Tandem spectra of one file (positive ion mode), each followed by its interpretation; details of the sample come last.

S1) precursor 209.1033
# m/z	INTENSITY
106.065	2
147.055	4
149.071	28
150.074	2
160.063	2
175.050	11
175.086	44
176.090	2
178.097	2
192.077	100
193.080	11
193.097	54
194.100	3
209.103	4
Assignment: Likely formula C9H12N4O2 ([M+H]+, ion C9H13N4O2+). tR 0.6 min.
Peak assignments: 149.071 C8H9N2O+ loss of CH4N2O; 192.077 C9H10N3O2+ loss of NH3; 209.103 C9H13N4O2+ precursor
Structure candidates for C9H12N4O2 [M+H]+, most likely first: [3-(carbamoylamino)-4-methylphenyl]urea, Cc1ccc(NC(N)=O)cc1NC(N)=O (0.41); [3-(carbamoylamino)-2-methylphenyl]urea, Cc1c(NC(N)=O)cccc1NC(N)=O (0.03); none of these (0.56)

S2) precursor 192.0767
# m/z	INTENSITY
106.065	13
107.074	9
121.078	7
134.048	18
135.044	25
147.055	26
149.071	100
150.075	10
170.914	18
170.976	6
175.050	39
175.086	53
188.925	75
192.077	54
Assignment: Likely formula C9H9N3O2 ([M+H]+, ion C9H10N3O2+). tR 0.6 min.
Peak assignments: 106.065 C7H8N+ loss of C2H2N2O2; 134.048 C7H6N2O+•; 135.044 C8H7O2+ loss of CH3N3; 147.055 C8H7N2O+ loss of CH3NO; 149.071 C8H9N2O+ loss of HNCO; 175.050 C9H7N2O2+ loss of NH3; 192.077 C9H10N3O2+ precursor

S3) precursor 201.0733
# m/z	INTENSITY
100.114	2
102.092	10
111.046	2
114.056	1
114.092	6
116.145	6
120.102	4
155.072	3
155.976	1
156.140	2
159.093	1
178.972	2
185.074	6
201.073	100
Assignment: Ion formula probably C7H14NaO5+. This spectrum alone may not be enough to confirm it. tR 0.6 min.

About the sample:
Sample origin: Homo sapiens
Instrument: Q Exactive
Preparation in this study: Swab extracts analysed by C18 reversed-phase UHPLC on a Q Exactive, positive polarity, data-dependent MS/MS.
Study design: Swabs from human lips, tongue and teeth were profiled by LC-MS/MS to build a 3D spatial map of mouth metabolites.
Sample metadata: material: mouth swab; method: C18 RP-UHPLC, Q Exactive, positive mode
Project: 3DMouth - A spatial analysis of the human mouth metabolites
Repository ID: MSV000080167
